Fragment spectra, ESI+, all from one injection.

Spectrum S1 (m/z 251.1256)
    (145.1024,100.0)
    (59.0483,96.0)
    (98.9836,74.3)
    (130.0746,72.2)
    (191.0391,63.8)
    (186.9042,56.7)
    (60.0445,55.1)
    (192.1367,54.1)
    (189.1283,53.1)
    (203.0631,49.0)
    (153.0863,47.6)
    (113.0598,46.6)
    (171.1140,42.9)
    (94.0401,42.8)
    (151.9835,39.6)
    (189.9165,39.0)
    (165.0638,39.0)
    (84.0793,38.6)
Fragments with one fitting formula: 60.0445 C2H6NO+, 59.0483 C3H7O+.

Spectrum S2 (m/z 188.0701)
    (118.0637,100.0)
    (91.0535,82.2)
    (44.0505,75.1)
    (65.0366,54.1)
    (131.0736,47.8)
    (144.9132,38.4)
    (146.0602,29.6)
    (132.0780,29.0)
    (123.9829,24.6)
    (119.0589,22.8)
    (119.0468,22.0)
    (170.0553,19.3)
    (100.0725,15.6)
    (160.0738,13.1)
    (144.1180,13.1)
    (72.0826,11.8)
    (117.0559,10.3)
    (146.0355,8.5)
Composition C11H10NO2+; not identified further.

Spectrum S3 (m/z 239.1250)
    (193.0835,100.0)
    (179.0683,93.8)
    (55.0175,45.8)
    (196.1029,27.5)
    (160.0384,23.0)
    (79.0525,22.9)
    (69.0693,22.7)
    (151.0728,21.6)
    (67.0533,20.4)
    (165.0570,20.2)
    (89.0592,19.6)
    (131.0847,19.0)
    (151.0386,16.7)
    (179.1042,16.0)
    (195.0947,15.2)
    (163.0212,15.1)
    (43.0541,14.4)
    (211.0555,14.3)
Best ion formula, uncertain: C11H20NaO4+. Confidence 0.66.
Peak formulas, by exact mass: 193.0835 C9H14NaO3+; 179.1042 C9H16NaO2+; 179.0683 C8H12NaO3+; 151.0728 C7H12NaO2+; 131.0847 C10H11+; 89.0592 C4H9O2+; 69.0693 C5H9+; 67.0533 C5H7+; 55.0175 C3H3O+; 43.0541 C3H7+
Ranked candidates for C11H20O4 [M+Na]+: Undecanedioic acid, O=C(O)CCCCCCCCCC(=O)O, p=19%; methyl 2-ethoxy-2-(oxan-3-yl)propanoate, CCOC(C)(C(=O)OC)C1CCCOC1, p=3%; none of these, p=78%

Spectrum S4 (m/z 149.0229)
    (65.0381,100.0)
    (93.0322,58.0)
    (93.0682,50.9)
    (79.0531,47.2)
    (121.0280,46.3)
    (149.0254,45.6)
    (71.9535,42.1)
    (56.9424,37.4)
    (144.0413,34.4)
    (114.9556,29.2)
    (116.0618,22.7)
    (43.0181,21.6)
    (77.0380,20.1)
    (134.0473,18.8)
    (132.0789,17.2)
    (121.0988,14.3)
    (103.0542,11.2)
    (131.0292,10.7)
Composition C8H5O3+; not identified further. Much of the strong signal is not assigned to this ion.

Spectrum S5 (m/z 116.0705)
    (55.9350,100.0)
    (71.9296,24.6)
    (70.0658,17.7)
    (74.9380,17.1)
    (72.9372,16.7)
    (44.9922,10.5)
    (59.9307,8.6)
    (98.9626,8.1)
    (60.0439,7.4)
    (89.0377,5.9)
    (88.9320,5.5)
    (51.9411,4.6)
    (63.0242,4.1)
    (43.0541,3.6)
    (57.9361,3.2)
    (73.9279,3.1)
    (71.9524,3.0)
Composition C5H10NO2+; not identified further. Much of the strong signal is not assigned to this ion.

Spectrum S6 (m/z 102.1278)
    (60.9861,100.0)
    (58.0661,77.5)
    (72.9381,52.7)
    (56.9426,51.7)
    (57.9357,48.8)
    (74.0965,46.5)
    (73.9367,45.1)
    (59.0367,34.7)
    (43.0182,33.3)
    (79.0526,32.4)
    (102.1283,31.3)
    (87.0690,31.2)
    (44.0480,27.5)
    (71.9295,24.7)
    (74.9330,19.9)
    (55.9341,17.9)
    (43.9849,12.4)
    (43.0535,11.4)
C6H16N+; most likely C6H15N as [M+H]+. No structure assigned. Much of the strong signal is not assigned to this ion.

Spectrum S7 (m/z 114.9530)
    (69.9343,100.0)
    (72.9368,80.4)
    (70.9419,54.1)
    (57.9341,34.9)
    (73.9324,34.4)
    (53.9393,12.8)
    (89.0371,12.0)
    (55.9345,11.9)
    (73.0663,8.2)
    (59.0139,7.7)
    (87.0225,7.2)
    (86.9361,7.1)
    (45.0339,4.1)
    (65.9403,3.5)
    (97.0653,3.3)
Reads as inorganic or metal-containing ion. Confidence 0.80.

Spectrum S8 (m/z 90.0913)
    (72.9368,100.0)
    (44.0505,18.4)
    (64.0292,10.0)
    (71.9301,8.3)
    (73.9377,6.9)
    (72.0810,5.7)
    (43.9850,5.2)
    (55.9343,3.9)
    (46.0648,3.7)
Composition C4H12NO+; not identified further. Much of the strong signal is not assigned to this ion.

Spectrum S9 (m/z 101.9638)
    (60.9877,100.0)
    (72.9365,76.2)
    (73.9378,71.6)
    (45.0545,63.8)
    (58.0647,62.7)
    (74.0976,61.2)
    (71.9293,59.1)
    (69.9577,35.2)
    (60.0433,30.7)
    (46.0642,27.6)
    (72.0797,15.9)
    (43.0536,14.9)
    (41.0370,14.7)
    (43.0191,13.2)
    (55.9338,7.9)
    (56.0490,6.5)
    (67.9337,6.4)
No confident match or formula.

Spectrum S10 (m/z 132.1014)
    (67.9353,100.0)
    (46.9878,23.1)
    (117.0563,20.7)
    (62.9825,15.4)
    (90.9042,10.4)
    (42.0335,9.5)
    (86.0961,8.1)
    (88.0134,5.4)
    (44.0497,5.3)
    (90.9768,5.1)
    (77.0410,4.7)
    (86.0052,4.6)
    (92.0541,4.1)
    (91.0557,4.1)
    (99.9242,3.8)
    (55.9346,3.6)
Best ion formula, uncertain: C6H14NO2+. The call may need more than this one scan. Much of the strong signal is not assigned to this ion.

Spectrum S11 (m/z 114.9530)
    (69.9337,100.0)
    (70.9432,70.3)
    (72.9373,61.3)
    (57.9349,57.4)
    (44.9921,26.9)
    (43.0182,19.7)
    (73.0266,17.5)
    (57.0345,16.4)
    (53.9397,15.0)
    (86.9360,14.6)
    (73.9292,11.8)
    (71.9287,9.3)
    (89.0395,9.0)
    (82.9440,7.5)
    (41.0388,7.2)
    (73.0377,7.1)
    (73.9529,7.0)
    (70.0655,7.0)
Reads as inorganic or metal-containing ion. Confidence 0.80.

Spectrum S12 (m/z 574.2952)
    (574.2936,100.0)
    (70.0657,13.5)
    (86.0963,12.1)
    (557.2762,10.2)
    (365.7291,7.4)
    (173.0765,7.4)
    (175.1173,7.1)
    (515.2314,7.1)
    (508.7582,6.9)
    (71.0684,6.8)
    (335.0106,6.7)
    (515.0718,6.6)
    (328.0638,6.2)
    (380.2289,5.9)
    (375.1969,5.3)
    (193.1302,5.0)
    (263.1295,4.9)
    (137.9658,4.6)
Fragments with one fitting formula: 86.0963 C5H12N+, 70.0657 C4H8N+.

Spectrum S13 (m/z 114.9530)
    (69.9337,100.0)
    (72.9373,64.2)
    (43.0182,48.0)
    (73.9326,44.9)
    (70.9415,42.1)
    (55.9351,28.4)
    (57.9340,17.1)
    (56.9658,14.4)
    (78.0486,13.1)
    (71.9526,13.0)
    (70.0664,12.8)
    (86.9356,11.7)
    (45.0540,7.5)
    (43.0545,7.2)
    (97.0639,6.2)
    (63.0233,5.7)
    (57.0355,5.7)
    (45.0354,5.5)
Reads as inorganic or metal-containing ion. Confidence 0.80.

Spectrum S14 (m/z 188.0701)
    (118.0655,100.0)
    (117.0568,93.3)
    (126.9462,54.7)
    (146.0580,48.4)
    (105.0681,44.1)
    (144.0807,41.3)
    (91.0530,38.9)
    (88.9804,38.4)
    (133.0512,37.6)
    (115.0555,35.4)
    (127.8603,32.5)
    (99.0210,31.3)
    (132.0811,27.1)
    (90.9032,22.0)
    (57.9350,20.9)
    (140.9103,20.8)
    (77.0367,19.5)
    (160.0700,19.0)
Composition C11H10NO2+; not identified further.

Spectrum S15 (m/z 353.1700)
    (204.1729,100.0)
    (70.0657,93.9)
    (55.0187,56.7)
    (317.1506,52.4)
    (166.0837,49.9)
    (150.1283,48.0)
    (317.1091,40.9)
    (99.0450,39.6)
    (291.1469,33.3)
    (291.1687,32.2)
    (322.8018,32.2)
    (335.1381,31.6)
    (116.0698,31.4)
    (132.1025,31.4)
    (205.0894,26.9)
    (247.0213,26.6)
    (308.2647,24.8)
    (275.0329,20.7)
Tentative formulas, best first: C17H25N2O6+ (75% of fragment height). Fragments with one fitting formula: 150.1283 C10H16N+, 132.1025 C6H14NO2+, 116.0698 C5H10NO2+, 99.0450 C5H7O2+, 70.0657 C4H8N+, 55.0187 C3H3O+.

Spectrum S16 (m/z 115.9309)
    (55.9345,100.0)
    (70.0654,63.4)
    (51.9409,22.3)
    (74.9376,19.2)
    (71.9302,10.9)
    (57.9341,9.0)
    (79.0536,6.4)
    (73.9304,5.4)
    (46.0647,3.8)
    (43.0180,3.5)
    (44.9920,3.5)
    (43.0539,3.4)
Reads as inorganic or metal-containing ion. Confidence 0.80.

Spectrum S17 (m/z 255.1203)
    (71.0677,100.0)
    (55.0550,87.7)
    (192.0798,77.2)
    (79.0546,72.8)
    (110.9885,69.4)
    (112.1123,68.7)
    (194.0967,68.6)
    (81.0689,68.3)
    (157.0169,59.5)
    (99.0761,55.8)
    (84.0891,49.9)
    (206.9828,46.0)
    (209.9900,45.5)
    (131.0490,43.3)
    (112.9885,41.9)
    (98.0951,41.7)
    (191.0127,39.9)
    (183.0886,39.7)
Fragments with one fitting formula: 112.1123 C7H14N+, 98.0951 C6H12N+, 79.0546 C6H7+, 55.0550 C4H7+.

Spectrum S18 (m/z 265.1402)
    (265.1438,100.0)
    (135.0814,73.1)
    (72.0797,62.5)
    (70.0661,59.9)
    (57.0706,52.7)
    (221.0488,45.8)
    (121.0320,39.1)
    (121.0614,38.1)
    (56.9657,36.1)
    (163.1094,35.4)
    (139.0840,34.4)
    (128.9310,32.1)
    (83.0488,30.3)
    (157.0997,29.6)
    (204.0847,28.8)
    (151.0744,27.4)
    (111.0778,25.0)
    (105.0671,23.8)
Tentative formulas, best first: C10H21N2O6+ (40% of fragment height). Fragments with one fitting formula: 72.0797 C4H10N+, 70.0661 C4H8N+, 57.0706 C4H9+.

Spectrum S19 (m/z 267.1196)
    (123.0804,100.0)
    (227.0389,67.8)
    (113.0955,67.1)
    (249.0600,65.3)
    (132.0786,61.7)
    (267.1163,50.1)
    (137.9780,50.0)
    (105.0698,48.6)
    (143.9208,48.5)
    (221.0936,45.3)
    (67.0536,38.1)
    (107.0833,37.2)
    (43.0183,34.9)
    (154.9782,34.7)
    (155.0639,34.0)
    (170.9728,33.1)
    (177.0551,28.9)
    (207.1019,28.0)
Fragments with one fitting formula: 105.0698 C8H9+, 67.0536 C5H7+, 43.0183 C2H3O+.

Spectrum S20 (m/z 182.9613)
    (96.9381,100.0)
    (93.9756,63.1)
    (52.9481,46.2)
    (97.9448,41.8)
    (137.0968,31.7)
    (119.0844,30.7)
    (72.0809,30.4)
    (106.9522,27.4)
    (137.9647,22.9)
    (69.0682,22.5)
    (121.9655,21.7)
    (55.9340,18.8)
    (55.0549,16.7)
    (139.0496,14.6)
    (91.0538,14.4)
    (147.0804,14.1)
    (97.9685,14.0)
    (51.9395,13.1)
No annotation.

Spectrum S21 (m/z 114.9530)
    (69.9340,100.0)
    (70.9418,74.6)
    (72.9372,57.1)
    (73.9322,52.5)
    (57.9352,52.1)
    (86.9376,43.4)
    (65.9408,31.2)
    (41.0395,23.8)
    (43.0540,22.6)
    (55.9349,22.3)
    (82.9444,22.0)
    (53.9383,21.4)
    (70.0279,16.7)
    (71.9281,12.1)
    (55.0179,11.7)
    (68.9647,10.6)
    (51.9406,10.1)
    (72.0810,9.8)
Reads as inorganic or metal-containing ion. Confidence 0.80.

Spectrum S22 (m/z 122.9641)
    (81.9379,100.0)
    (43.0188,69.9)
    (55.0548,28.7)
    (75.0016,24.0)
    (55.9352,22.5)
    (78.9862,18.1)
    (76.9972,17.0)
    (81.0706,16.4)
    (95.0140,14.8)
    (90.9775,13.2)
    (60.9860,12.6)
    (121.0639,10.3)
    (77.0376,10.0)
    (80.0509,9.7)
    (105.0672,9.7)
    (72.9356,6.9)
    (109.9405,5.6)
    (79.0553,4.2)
Likely iron adduct ion: FeC3H3N2+. This scan alone may not settle the call. Confidence 0.92.

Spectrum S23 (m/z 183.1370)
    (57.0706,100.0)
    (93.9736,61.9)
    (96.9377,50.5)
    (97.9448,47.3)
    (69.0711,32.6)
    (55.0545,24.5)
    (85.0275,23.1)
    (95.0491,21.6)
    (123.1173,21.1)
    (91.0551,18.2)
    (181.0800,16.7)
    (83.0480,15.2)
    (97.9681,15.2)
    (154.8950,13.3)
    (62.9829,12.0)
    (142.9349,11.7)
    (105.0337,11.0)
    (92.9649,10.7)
Best ion formula, uncertain: C11H19O2+.

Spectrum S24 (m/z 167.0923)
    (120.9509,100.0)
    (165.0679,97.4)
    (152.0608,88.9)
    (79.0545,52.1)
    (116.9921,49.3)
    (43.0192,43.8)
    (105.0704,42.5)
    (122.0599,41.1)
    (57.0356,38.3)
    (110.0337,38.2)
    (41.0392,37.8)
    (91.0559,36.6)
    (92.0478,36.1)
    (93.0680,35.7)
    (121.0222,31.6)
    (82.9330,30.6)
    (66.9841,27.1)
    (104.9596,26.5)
Fragments with one fitting formula: 110.0337 C4H4N3O+.

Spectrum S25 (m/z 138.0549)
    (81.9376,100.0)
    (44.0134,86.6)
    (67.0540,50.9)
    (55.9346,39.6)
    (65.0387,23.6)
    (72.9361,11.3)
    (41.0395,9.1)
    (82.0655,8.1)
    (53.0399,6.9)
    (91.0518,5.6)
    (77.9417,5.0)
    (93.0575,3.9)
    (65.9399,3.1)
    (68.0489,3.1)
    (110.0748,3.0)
Best ion formula, uncertain: C7H8NO2+. Confidence 0.81.
Peak formulas, by exact mass: 82.0655 C5H8N+; 67.0540 C5H7+; 65.0387 C5H5+; 44.0134 CH2NO+; 41.0395 C3H5+

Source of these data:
Organism or sample type: Homo sapiens
Instrument: 6545 Q-TOF LC/MS
Study design: The study tests how chromatographic conditions affect compound identification in untargeted metabolomics of human samples. HILIC and reversed-phase LC were compared while varying injection volume, sample dilution, gradient length and iterative acquisition.
Study: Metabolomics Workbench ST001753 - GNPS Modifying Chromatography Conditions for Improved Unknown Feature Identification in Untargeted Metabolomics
Keywords: GNPS
Repository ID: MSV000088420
